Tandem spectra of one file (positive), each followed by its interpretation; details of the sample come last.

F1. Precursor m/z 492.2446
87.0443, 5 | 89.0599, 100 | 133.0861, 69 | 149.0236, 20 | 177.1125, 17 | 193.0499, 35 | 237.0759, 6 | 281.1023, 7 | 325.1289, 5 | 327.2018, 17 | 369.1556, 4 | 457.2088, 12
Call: Fragments with one fitting formula: 133.0861 C6H13O3+, 89.0599 C4H9O2+. Possible markers: 133.0861 (polyethylene glycol unit), 89.0599 (polyethylene glycol unit). Observed at 5.6 min.

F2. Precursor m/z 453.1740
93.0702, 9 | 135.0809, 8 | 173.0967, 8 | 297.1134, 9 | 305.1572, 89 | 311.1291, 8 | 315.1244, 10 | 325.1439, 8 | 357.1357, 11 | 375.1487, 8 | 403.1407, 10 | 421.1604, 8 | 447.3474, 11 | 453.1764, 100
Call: Fragments with one fitting formula: 135.0809 C9H11O+, 93.0702 C7H9+. Observed at 5.5 min.

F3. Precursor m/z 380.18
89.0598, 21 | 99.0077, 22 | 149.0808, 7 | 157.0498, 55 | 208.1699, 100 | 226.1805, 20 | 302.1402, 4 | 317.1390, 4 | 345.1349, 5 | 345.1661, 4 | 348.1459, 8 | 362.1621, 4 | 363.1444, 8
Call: Fragments with one fitting formula: 157.0498 C7H9O4+, 149.0808 C6H13O4+, 99.0077 C4H3O3+, 89.0598 C4H9O2+. Possible markers: 89.0598 (polyethylene glycol unit). Observed at 5.4 min.

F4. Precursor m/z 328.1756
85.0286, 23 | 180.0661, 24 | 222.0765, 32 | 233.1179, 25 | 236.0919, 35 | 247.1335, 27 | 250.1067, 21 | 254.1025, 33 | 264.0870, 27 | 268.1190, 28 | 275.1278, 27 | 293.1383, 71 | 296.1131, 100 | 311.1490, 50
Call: Fragments with one fitting formula: 85.0286 C4H5O2+. Observed at 5.3 min.

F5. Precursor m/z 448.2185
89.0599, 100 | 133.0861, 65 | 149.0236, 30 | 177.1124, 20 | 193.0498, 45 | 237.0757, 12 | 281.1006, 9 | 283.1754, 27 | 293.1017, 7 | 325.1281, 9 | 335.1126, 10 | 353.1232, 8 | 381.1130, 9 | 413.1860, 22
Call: Fragments with one fitting formula: 133.0861 C6H13O3+, 89.0599 C4H9O2+. Possible markers: 133.0861 (polyethylene glycol unit), 89.0599 (polyethylene glycol unit). Observed at 5.4 min.

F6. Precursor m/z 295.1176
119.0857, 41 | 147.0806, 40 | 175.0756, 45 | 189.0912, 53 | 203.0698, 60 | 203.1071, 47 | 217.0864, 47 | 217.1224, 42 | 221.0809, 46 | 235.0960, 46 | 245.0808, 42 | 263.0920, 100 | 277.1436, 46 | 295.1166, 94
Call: Fragments with one fitting formula: 119.0857 C9H11+. Observed at 5.7 min.

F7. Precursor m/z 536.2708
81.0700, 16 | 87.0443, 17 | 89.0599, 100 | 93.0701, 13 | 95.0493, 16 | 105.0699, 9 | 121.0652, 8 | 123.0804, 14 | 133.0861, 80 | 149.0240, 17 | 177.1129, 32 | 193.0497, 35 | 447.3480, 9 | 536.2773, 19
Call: Fragments with one fitting formula: 133.0861 C6H13O3+, 123.0804 C8H11O+, 121.0652 C8H9O+, 105.0699 C8H9+, 95.0493 C6H7O+, 93.0701 C7H9+, 89.0599 C4H9O2+, 87.0443 C4H7O2+, 81.0700 C6H9+. Possible markers: 133.0861 (polyethylene glycol unit), 89.0599 (polyethylene glycol unit). Observed at 5.8 min.

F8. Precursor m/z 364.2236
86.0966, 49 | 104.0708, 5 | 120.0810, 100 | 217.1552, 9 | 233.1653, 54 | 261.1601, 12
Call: Fragments with one fitting formula: 120.0810 C8H10N+, 86.0966 C5H12N+. Possible markers: 120.0810 (phenylalanine immonium), 86.0966 (leucine or isoleucine immonium). Observed at 5.7 min.

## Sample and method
Source given for the study: environmental samples
MS platform: Q Exactive
Preparation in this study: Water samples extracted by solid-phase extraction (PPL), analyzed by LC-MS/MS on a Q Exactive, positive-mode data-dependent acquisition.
This injection: extract: solid-phase extraction (PPL); material: reef seawater dissolved organic matter (PPL extract); setting: coral reef, Moorea
Study: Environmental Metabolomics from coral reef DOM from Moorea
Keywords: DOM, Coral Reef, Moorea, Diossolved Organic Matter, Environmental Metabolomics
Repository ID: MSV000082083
